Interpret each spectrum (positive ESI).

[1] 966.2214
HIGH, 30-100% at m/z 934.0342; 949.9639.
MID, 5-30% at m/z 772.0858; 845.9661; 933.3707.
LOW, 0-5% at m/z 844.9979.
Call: Reads as siloxane background ion. A better scan would help confirm this. (p = 0.93). Retention 1385 s.

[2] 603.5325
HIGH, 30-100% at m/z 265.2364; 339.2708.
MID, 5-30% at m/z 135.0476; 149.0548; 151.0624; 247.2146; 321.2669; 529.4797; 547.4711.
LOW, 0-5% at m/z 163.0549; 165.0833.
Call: Ion formula probably C39H71O4+. A better scan would help confirm this. Much of the strong signal is not assigned to this ion. Retention 1387 s.

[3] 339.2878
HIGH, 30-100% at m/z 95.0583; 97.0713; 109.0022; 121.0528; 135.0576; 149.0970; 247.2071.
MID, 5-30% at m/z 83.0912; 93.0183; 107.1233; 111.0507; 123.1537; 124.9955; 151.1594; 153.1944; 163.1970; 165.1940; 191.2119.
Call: Composition C21H39O3+; not identified further. A better scan would help confirm this. Much of the strong signal is not assigned to this ion. Retention 1391 s.

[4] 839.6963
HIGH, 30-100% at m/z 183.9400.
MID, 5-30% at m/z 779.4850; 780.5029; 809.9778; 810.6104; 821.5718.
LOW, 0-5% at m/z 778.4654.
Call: Ion formula probably C49H96N2O6P+. A better scan would help confirm this. Much of the strong signal is not assigned to this ion. Retention 1392 s.

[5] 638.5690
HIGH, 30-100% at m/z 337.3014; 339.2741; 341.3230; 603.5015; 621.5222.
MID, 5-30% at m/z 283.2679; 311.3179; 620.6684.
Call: Composition C39H76NO5+; not identified further. A better scan would help confirm this. Much of the strong signal is not assigned to this ion. Retention 1396 s.

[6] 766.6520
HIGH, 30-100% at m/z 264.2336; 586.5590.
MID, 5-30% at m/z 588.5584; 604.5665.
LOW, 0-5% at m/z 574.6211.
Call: Composition C46H88NO7+; not identified further. A better scan would help confirm this. Retention 1400 s.

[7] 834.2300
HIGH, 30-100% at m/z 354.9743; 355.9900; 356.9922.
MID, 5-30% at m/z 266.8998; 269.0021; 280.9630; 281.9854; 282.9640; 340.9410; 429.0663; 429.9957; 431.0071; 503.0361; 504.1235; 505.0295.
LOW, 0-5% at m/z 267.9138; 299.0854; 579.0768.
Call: Reads as siloxane background ion. A better scan would help confirm this. (p = 0.88). Retention 1403 s.

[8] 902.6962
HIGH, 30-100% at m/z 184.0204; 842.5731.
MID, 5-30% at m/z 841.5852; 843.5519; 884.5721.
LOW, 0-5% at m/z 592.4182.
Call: Ion formula probably C54H97NO7P+. A better scan would help confirm this. Much of the strong signal is not assigned to this ion. Retention 1405 s.

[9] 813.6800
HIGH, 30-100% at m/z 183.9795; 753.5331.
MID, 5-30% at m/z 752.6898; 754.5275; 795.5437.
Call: Ion formula probably C47H94N2O6P+. (p = 0.70). Retention 1407 s.

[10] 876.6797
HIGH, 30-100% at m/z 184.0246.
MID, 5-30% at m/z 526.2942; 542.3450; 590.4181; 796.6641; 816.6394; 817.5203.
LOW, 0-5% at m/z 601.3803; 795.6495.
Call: Ion formula probably C52H95NO7P+. A better scan would help confirm this. Retention 1415 s.

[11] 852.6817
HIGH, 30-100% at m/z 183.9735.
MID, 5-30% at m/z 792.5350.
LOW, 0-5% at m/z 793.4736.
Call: Ion formula probably C50H95NO7P+. A better scan would help confirm this. Much of the strong signal is not assigned to this ion. Retention 1422 s.

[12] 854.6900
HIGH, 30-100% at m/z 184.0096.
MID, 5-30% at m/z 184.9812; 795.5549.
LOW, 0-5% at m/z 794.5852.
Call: Ion formula probably C50H97NO7P+. A better scan would help confirm this. Much of the strong signal is not assigned to this ion. Retention 1425 s.

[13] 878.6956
HIGH, 30-100% at m/z 183.9922 [C7H5O4P+•].
MID, 5-30% at m/z 818.4807; 819.5281; 820.6048.
Call: Ion C52H97NO7P+, likely [M+H-H2O]+ of C52H98NO8P; structure open. (p = 0.72). Retention 1428 s.

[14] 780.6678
HIGH, 30-100% at m/z 264.2122; 600.5515 [C36H74NO5+ loss of C11H16O2].
MID, 5-30% at m/z 250.2122; 602.5684 [C36H76NO5+ loss of C11H14O2]; 618.5566 [C40H74O4+•]; 655.5845 [C40H79O6+ loss of C7H11NO].
Call: Ion C47H90NO7+, likely [M+H-H2O]+ of C47H91NO8; structure open. Likely class: Sphingolipids. A better scan would help confirm this. (p = 0.92). Retention 1428 s.

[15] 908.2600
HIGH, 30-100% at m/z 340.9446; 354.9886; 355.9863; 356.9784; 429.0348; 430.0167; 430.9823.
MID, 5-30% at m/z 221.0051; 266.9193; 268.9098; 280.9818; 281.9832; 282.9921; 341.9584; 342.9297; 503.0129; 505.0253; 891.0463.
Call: Reads as siloxane background ion. A better scan would help confirm this. (p = 0.93). Retention 1430 s.

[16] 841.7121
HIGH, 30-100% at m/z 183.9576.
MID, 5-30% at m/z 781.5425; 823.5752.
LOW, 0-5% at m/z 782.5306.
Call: Ion formula probably C49H98N2O6P+. A better scan would help confirm this. Much of the strong signal is not assigned to this ion. Retention 1435 s.

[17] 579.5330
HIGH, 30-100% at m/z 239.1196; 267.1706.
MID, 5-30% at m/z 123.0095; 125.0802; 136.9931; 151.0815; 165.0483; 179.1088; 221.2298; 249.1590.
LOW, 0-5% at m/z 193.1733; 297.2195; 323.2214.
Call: Composition C37H71O4+; not identified further. A better scan would help confirm this. Retention 1438 s.

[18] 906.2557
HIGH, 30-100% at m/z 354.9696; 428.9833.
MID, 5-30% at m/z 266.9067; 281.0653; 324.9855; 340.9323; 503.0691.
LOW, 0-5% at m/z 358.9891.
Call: Reads as siloxane background ion. A better scan would help confirm this. (p = 0.93). Retention 1439 s.

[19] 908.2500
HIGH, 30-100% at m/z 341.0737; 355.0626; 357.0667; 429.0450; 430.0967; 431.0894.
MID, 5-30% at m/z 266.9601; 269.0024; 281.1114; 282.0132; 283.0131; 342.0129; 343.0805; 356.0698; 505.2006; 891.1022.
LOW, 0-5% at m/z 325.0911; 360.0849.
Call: Reads as siloxane background ion. A better scan would help confirm this. (p = 0.93). Retention 1439 s.

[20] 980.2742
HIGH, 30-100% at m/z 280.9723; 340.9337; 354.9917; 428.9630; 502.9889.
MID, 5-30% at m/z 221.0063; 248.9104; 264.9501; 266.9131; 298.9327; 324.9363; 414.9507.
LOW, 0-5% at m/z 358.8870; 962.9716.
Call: Reads as siloxane background ion. A better scan would help confirm this. (p = 0.93). Retention 1461 s.

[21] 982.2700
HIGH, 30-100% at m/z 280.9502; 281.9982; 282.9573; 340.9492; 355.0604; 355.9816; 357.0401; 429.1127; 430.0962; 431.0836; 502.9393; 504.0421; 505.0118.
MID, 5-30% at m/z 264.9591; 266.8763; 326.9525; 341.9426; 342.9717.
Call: Reads as siloxane background ion. A better scan would help confirm this. (p = 0.93). Retention 1470 s.

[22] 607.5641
HIGH, 30-100% at m/z 607.5657 [C39H75O4+ (precursor)].
MID, 5-30% at m/z 95.0852 [C7H11+]; 97.1008 [C7H13+]; 109.1010 [C8H13+]; 111.1166 [C8H15+]; 123.1167 [C9H15+]; 137.1324 [C10H17+]; 267.2680 [C18H35O+].
LOW, 0-5% at m/z 125.1323 [C9H17+]; 151.1480 [C11H19+]; 165.1636 [C12H21+]; 249.2574 [C18H33+].
Call: Composition C39H75O4+; not identified further. (p = 1.00). Retention 1486 s.

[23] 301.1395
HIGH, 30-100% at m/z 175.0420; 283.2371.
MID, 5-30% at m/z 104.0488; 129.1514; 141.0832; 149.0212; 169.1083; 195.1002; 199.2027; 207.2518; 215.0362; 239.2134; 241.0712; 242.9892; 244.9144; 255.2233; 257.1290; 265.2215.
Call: Composition C16H22NaO4+; not identified further. Another ion of the same compound would help confirm this. Much of the strong signal is not assigned to this ion. Retention 1488 s.

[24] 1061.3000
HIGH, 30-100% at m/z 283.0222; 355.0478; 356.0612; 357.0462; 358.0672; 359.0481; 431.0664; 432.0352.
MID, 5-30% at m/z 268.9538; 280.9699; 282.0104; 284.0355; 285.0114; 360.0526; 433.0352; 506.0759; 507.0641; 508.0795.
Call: Reads as siloxane background ion. A better scan would help confirm this. (p = 0.93). Retention 1495 s.

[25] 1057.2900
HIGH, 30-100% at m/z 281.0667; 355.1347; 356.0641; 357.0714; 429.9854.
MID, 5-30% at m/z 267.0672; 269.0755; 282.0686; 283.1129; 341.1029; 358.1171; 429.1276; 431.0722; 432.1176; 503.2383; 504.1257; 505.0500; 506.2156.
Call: Reads as siloxane background ion. A better scan would help confirm this. (p = 0.93). Retention 1500 s.

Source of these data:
Instrument: LTQ Velos ETD
Method: LC-MS/MS lipidomics, positive mode
Run type: pooled QC
Project: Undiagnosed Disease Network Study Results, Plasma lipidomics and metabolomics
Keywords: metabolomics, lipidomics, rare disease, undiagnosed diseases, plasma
